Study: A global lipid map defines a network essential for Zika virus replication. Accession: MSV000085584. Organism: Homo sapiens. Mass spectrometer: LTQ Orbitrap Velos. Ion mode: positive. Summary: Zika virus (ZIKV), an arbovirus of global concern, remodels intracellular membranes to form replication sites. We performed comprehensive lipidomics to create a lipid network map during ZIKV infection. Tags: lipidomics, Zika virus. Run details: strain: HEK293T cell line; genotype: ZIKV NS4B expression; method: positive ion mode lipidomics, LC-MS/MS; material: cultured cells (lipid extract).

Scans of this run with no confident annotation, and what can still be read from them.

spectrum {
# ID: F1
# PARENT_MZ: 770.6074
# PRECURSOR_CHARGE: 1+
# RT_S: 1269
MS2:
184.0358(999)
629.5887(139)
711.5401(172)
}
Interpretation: Tentative composition C44H85NO7P+. A better scan would help confirm this.

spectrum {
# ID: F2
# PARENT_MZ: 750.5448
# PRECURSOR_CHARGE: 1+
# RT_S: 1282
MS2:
184.0414(67)
359.3011(71)
364.2614(999) C18H39NO4P+
364.9803(76)
387.3377(364)
392.3384(235)
732.6123(181)
}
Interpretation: Tentative composition C43H77NO7P+. Class: Glycerophospholipids.

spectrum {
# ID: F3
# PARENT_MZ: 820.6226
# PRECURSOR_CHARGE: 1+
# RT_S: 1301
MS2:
184.0081(999)
635.6528(55) C46H83+
679.6302(182)
760.6140(145) C47H85O5P+•
761.5885(69) C46H82O6P+ (C2H5NO lost)
}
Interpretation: Tentative composition C48H87NO7P+. Class: Glycerophospholipids. A better scan would help confirm this.

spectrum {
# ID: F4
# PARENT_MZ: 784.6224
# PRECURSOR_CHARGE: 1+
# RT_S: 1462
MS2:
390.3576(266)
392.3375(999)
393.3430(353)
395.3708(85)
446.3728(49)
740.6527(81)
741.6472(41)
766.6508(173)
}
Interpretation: The ion is C45H87NO7P+. A better scan would help confirm this.

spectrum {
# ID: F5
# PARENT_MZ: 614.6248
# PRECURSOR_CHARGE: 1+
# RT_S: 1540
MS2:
264.2696(999) C18H34N+
614.6262(166) C42H80NO+ precursor
}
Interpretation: A weak lead: Cer 42:1;O2, C42H83NO3, [M+H-2H2O]+.

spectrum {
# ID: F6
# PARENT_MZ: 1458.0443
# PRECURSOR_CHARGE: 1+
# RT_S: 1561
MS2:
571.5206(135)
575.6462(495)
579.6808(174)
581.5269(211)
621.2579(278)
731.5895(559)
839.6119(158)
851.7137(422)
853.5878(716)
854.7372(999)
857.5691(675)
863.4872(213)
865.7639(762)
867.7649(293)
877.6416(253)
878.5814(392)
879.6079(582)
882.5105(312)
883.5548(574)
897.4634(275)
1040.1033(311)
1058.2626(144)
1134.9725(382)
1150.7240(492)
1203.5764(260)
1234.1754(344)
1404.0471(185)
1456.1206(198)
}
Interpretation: Tentative composition C81H151O17P2+. This ion alone may not settle the call.

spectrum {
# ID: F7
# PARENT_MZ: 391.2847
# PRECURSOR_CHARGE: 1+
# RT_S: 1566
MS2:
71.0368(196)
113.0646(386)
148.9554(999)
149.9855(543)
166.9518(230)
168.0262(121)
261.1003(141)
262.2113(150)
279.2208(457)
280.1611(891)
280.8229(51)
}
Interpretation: Tentative composition C24H39O4+. A better scan would help confirm this. Much of the strong signal is not assigned to this ion.

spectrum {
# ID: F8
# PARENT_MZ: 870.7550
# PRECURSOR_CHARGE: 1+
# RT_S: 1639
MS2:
287.2574(76)
523.5730(52)
549.5482(999)
550.2200(67)
571.5533(81)
597.5686(158)
599.6016(128) C41H77NO+•
603.6035(44)
625.6107(101)
835.8116(42)
853.7597(577)
870.7517(46) C55H100NO6+ precursor
}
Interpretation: Tentative composition C55H100NO6+.

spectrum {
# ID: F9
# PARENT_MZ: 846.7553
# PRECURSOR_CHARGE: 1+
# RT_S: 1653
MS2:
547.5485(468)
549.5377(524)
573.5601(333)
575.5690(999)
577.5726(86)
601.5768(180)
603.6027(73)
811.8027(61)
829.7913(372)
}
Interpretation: Tentative composition C53H100NO6+. A better scan would help confirm this.

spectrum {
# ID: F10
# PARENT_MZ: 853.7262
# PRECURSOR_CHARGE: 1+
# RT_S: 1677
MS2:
549.5682(115)
551.5464(46)
552.6088(50)
571.5432(999) C37H72NaO2+
572.5342(263)
575.5761(80)
577.5798(97)
578.5771(62)
580.6185(41)
597.5595(757) C39H74NaO2+
598.5701(205)
599.5577(637)
600.5328(180)
625.5719(225)
626.5788(61)
}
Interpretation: Likely formula C53H98O6 ([M+Na]+, ion C53H98NaO6+). Class: Glycerolipids. A better scan would help confirm this.

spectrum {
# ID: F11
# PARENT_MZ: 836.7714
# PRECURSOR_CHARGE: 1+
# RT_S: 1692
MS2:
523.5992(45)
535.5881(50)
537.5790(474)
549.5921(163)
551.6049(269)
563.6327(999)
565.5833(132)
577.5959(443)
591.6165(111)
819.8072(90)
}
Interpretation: The ion is C52H102NO6+. A better scan would help confirm this.

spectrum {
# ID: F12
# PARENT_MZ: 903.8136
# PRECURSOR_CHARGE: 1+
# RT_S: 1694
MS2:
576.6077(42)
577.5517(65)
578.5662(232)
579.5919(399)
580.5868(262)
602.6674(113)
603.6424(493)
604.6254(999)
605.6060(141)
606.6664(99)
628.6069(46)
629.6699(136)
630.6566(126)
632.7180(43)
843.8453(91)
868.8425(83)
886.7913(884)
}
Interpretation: Tentative composition C56H107N2O6+. This ion alone may not settle the call.

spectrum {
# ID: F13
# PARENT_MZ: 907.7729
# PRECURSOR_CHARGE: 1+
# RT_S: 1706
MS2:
603.6349(111)
625.5911(999) C41H78NaO2+
}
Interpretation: Likely formula C57H104O6 ([M+Na]+, ion C57H104NaO6+). Class: Glycerolipids. A better scan would help confirm this.

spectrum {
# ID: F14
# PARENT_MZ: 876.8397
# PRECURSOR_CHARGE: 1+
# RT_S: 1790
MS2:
549.5948(71)
563.7046(57)
575.5798(81) C39H75O2+
577.5817(999)
578.3747(56)
603.6299(557)
605.7138(71)
691.8141(48)
818.7371(40)
858.9448(50)
859.8232(164)
}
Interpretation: Tentative composition C56H110NO5+.

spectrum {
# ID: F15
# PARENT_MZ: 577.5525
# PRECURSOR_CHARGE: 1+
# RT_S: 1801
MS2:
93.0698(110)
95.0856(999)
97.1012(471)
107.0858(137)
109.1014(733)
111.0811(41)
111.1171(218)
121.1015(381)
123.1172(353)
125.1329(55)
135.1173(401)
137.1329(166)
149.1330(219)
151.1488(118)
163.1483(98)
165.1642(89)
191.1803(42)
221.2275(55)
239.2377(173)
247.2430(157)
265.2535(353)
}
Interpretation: Low-mass fragments fit 165.1642 C12H21+, 163.1483 C12H19+, 151.1488 C11H19+, 149.1330 C11H17+, 137.1329 C10H17+, 135.1173 C10H15+, 125.1329 C9H17+, 123.1172 C9H15+, 121.1015 C9H13+, 111.1171 C8H15+, 109.1014 C8H13+, 107.0858 C8H11+, 97.1012 C7H13+, 95.0856 C7H11+, 93.0698 C7H9+. Formula: undetermined. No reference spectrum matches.

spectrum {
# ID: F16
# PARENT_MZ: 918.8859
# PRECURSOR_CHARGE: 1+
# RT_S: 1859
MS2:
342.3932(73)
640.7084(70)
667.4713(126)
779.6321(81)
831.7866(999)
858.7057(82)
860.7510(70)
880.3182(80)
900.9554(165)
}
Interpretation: Tentative composition C59H116NO5+.

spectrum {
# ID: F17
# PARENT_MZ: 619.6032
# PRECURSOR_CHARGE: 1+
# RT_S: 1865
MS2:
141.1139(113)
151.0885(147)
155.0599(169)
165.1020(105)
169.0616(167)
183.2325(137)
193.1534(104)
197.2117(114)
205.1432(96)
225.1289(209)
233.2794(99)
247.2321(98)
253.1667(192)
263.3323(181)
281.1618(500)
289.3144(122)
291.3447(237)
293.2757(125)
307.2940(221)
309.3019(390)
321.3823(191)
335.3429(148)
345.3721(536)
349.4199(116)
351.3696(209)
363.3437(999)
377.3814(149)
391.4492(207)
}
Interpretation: Low-mass fragments fit 169.0616 C7H9N2O3+, 141.1139 C6H13N4+. Formula: undetermined. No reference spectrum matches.

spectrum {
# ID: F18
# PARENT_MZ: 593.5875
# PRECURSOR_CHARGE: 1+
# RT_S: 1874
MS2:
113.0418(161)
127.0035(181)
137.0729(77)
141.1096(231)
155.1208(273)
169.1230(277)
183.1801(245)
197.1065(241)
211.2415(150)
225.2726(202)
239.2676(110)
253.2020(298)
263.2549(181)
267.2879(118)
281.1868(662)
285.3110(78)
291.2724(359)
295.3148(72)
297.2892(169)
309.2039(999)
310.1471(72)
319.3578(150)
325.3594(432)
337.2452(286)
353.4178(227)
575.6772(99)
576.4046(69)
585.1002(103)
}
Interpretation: Low-mass fragments fit 169.1230 C10H17O2+, 127.0035 C5H3O4+. Formula: undetermined. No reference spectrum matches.

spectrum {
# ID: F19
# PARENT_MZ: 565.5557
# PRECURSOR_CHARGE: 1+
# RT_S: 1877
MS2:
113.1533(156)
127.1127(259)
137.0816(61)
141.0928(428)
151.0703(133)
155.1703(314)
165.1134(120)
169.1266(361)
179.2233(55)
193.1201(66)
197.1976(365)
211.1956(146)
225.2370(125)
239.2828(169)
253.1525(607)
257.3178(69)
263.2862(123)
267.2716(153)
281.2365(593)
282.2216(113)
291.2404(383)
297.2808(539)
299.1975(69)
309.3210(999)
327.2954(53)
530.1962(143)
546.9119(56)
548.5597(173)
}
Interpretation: Low-mass fragments fit 137.0816 C5H13O4+, 127.1127 C8H15O+. Formula: undetermined. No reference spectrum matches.

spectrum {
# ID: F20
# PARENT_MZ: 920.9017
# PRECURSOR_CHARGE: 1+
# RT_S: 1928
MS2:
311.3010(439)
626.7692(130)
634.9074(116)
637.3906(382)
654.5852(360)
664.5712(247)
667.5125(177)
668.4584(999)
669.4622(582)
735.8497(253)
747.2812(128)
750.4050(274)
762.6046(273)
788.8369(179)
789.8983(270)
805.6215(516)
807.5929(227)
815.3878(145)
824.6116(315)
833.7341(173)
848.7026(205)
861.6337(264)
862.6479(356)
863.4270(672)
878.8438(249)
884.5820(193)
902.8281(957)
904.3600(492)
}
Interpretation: Tentative composition C59H118NO5+.
